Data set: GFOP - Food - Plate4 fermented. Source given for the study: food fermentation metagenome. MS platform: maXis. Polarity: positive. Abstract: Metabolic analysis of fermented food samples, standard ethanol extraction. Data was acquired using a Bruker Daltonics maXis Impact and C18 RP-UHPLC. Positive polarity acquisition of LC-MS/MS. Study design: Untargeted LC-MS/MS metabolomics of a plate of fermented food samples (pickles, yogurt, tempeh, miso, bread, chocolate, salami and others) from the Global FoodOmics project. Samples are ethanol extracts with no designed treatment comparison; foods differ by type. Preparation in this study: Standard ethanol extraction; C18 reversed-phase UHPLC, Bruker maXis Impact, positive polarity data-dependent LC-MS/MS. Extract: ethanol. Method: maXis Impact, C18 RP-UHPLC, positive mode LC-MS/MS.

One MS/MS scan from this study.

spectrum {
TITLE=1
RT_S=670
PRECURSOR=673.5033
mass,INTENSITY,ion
293.208,3,C16H30NaO3+
319.226,8,C20H31O3+
321.241,6,
355.284,4,C21H39O4+
381.300,3,C23H41O4+
447.307,4,C25H44NaO5+
529.390,4,
585.442,5,
671.490,8,
673.501,100,C39H70NaO7+ (precursor)
}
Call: Ion formula probably C39H70NaO7+. A better scan would help confirm this.
